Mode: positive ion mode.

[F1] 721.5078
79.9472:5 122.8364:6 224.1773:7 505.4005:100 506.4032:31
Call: Best ion formula, uncertain: C44H70N2O4P+. This ion alone may not settle the call. Retention time: 14.5 min.

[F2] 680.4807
75.9188:6 98.9729:6 196.9124:6 208.2048:7 251.0477:12[C12H12O4P+] 327.0783:80[C18H16O4P+] 373.2420:7 383.1422:50[C22H24O4P+] 439.2025:69[C26H32O4P+] 495.2642:100 551.3262:53 607.3945:50[C38H56O4P+] 659.0093:6 663.4521:36[C42H64O4P+]
Call: Ion formula C42H67NO4P+; adduct and structure open. Class: Organic phosphoric acids and derivatives. Confidence 0.94. Retention time: 14.5 min.

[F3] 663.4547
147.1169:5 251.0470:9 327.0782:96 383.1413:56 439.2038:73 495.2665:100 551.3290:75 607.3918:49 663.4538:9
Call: Losses from the precursor: C4H8 to 607.3918. Formula candidates: C42H64O4P+, score 0.38. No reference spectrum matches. Retention time: 14.6 min.

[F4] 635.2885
301.2142:4 335.2586:4 357.2401:4 419.2260:8[C30H29NO+•] 445.2074:4[C22H29N4O6+] 446.2084:4[C26H28N3O4+] 447.2195:10[C29H27N4O+] 474.2036:4[C27H28N3O5+] 475.2125:8 487.2130:4 547.2694:4[C34H35N4O3+] 575.2651:48[C35H35N4O4+] 607.2930:3[C36H39N4O5+] 635.2906:100[C37H39N4O6+ (precursor)]
Call: Best ion formula, uncertain: C37H39N4O6+. This scan alone may not settle the call. Confidence 0.66. Retention time: 14.7 min.
Structure candidates for C37H38N4O6 [M+H]+, most likely first: C=Cc1c(C)c2cc3[nH]c(cc4nc(c(CC(=O)OC)c5nc(cc1[nH]2)C(C)=C5C(=O)OC)C(CCC(=O)OC)=C4C)c(C)c3C=C 0.26; none of these 0.74

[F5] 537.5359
281.2949:25[C18H37N2+] 282.2790:100[C18H36NO+] 299.3057:19[C18H39N2O+]
Call: [M+H]+ of C34H68N2O2; probably N-[2-(hexadecanoylamino)ethyl]hexadecanamide, CCCCCCCCCCCCCCCC(=O)NCCNC(=O)CCCCCCCCCCCCCCC or a near isomer. Class: Fatty Acyls. Confidence 0.73. Retention time: 14.7 min.
Structure candidates for C34H68N2O2 [M+H]+, most likely first: N-[2-(hexadecanoylamino)ethyl]hexadecanamide, CCCCCCCCCCCCCCCC(=O)NCCNC(=O)CCCCCCCCCCCCCCC 0.73; 2-hexyl-N-[2-(2-hexyldecanoylamino)ethyl]decanamide, CCCCCCCCC(CCCCCC)C(=O)NCCNC(=O)C(CCCCCC)CCCCCCCC 0.04; none of these 0.23

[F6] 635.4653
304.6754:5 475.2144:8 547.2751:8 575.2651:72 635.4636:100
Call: Best ion formula, uncertain: C39H64NaO5+. This ion alone may not settle the call. Retention time: 14.7 min.

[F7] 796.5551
142.9657:3 149.8774:3 211.1310:14[C10H20NaO3+] 292.2252:4[C16H31NNaO2+] 381.2558:4 462.3558:44[C26H49NNaO4+] 527.3218:4 610.8660:4 796.5541:100[C42H79NNaO11+ (precursor)]
Call: [M+Na]+ of C42H79NO11; a weak lead is Rhizoleucinoside, CCCCCCCC(CC(=O)NC(CO)CC(C)C)OC(=O)CC(CCCCCCC)OC(=O)CC(CCCCCCC)OC1OC(C)C(O)C(O)C1O or something close to it. Class: Fatty Acyls. Confidence 0.67. Retention time: 14.9 min.
Structure candidates for C42H79NO11 [M+Na]+, most likely first: Rhizoleucinoside, CCCCCCCC(CC(=O)NC(CO)CC(C)C)OC(=O)CC(CCCCCCC)OC(=O)CC(CCCCCCC)OC1OC(C)C(O)C(O)C1O 0.67; none of these 0.33

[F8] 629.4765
77.0793:3 147.1720:3 312.6678:4 317.2092:20[C18H30NaO3+] 562.0692:4 629.4750:100[C37H66NaO6+ (precursor)]
Call: Best ion formula, uncertain: C37H66NaO6+. This scan alone may not settle the call. Confidence 0.78. Retention time: 14.9 min.

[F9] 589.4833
71.0858:53[C5H11+] 79.0546:29[C6H7+] 81.0701:55[C6H9+] 91.0543:30[C7H7+] 93.0698:50[C7H9+] 95.0857:57[C7H11+] 99.0806:17[C6H11O+] 105.0703:30[C8H9+] 107.0855:29[C8H11+] 109.1013:25[C8H13+] 135.1171:36[C10H15+] 179.1432:100[C12H19O+] 277.2167:45[C18H29O2+] 589.4814:53[C37H65O5+ (precursor)]
Call: Best ion formula, uncertain: C37H65O5+. Retention time: 15.0 min.

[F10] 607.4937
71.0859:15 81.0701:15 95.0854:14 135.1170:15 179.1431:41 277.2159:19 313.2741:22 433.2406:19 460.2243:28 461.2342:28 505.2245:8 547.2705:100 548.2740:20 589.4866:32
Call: Best ion formula, uncertain: C37H67O6+. This ion alone may not settle the call. Retention time: 15.0 min.

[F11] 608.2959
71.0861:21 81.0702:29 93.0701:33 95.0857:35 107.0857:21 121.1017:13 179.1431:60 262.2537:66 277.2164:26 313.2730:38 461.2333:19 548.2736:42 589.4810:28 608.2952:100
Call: Best ion formula, uncertain: C36H39N4O5+. The selected precursor is its M+1 isotope peak. Confidence 0.69. Retention time: 15.0 min.

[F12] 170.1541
111.1171:11[C8H15+] 128.1435:100[C8H18N+] 170.1543:49[C10H20NO+ (precursor)]
Call: Ion C10H20NO+, likely [M+H]+ of C10H19NO; structure open. Confidence 0.85. Retention time: 15.1 min.

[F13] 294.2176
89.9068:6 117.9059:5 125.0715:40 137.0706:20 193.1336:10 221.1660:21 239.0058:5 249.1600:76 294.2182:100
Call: Losses from the precursor: C2H7N to 249.1600. Formula candidates: C16H28N3O2+, score 0.87. The first would be C16H27N3O2 as [M+H]+. Assuming C16H28N3O2+: assigned ions: 249.1600 C14H21N2O2+, 221.1660 C13H21N2O+, 193.1336 C11H17N2O+, 137.0706 C7H9N2O+, 125.0715 C6H9N2O+. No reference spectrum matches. Retention time: 15.1 min.

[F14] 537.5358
281.2954:27[C18H37N2+] 282.2791:100[C18H36NO+] 299.3052:15[C18H39N2O+]
Call: [M+H]+ of C34H68N2O2; probably N-[2-(hexadecanoylamino)ethyl]hexadecanamide, CCCCCCCCCCCCCCCC(=O)NCCNC(=O)CCCCCCCCCCCCCCC or a near isomer. Class: Fatty Acyls. Confidence 0.72. Retention time: 15.2 min.
Structure candidates for C34H68N2O2 [M+H]+, most likely first: N-[2-(hexadecanoylamino)ethyl]hexadecanamide, CCCCCCCCCCCCCCCC(=O)NCCNC(=O)CCCCCCCCCCCCCCC 0.72; 2-hexyl-N-[2-(2-hexyldecanoylamino)ethyl]decanamide, CCCCCCCCC(CCCCCC)C(=O)NCCNC(=O)C(CCCCCC)CCCCCCCC 0.04; none of these 0.24

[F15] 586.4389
250.0635:25[C12H13NO3P+] 306.1248:49[C16H21NO3P+] 362.1889:34[C20H29NO3P+] 418.2498:56[C24H37NO3P+] 474.3143:100[C28H45NO3P+] 530.3771:82[C32H53NO3P+] 586.4412:33[C36H61NO3P+ (precursor)]
Call: Ion C36H61NO3P+, likely [M+H]+ of C36H60NO3P; structure open. Class: Benzene and substituted derivatives. Confidence 0.81. Retention time: 15.2 min.
Structure candidates for C36H60NO3P [M+H]+, most likely first: CCCCN(CCCC)P(=O)(Oc1ccc(C(C)(C)C)cc1C(C)(C)C)Oc1ccc(C(C)(C)C)cc1C(C)(C)C (in silico) 0.11; CC(C)(C)c1cc(C(C)(C)C)c(OP(N)(=O)Oc2c(C(C)(C)C)cc(C(C)(C)C)cc2C(C)(C)C)c(C(C)(C)C)c1 (in silico) 0.03; none of these 0.86

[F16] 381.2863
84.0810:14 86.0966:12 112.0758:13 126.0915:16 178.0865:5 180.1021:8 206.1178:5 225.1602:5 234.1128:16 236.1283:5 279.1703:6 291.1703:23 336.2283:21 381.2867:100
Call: Losses from the precursor: C2H7N to 336.2283. Fragments with one fitting formula: 126.0915 C7H12NO+, 112.0758 C6H10NO+, 86.0966 C5H12N+, 84.0810 C5H10N+. Commonly read as 86.0966 (leucine or isoleucine immonium), 84.0810 (lysine or pipecolate immonium), though other structures fit. Formula candidates: C20H37N4O3+, score 0.09. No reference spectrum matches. Retention time: 15.5 min.

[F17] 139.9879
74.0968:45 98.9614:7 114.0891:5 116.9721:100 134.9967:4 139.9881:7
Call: Reads as inorganic or metal-containing ion. This scan alone may not settle the call. Confidence 0.78. Retention time: 15.5 min.

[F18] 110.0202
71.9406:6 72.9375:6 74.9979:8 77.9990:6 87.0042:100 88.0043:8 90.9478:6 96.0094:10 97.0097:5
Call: Reads as magnesium adduct ion (MgC2H4N3O+). This scan alone may not settle the call. Confidence 0.90. Retention time: 15.5 min.

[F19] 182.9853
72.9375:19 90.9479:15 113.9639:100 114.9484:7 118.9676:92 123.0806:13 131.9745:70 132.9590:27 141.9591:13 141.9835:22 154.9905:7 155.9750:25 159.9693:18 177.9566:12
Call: Reads as inorganic or metal-containing ion. Confidence 0.80. Retention time: 15.5 min.

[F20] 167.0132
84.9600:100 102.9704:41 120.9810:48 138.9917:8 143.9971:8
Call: Reads as inorganic or metal-containing ion. Confidence 0.80. Retention time: 15.5 min.

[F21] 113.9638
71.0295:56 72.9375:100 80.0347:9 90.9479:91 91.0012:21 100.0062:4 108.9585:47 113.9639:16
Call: Reads as iron adduct ion (FeC2H4NO+). Confidence 0.97. Retention time: 15.6 min.

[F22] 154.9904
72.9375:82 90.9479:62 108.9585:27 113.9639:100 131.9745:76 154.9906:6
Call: Reads as inorganic or metal-containing ion. Confidence 0.80. Retention time: 15.6 min.

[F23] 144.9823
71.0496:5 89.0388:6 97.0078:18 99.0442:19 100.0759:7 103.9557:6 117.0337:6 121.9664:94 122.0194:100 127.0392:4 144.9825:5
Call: Reads as inorganic or metal-containing ion. This scan alone may not settle the call. Confidence 0.78. Retention time: 15.6 min.

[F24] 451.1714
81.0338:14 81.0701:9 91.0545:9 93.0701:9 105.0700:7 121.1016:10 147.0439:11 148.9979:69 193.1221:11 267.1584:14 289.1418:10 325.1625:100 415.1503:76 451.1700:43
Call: Losses from the precursor: 2 H2O to 415.1503. Fragments with one fitting formula: 121.1016 C9H13+, 105.0700 C8H9+, 93.0701 C7H9+, 91.0545 C7H7+, 81.0701 C6H9+, 81.0338 C5H5O+. Formula candidates: C22H31N2O4S2+, score 0.14. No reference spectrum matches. Retention time: 15.6 min.

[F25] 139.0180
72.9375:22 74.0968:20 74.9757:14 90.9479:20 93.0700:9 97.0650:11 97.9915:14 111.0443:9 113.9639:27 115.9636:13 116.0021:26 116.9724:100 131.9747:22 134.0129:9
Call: Reads as inorganic or metal-containing ion. Confidence 0.80. Retention time: 15.7 min.

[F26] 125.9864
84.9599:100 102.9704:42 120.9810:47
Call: Reads as calcium adduct ion (CaC3H4NO2+). Confidence 0.65. Retention time: 15.7 min.

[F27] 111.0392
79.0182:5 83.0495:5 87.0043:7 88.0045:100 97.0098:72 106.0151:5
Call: Formula: undetermined. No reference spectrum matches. Retention time: 15.7 min.

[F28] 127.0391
71.0496:11[C4H7O+] 81.0338:14[C5H5O+] 81.0700:2 84.9599:8 85.0286:3[C4H5O2+] 85.9633:3 99.0443:17[C5H7O2+] 102.9705:2 103.9740:2 109.0287:16[C6H5O2+] 110.0239:2 120.9811:5 121.9668:2 127.0393:100[C6H7O3+ (precursor)]
Call: Ion formula C6H7O3+; adduct and structure open. This scan alone may not settle the call. Confidence 0.98. Retention time: 15.8 min.

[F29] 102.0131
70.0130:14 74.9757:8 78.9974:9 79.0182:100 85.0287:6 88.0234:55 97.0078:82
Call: Formula: undetermined. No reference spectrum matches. Retention time: 15.8 min.

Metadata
Acquired on: Q Exactive
Sample metadata: method: Scherzo column, positive ESI, Q Exactive; run type: blank
Study: Tomato Endophyte Positive Mode
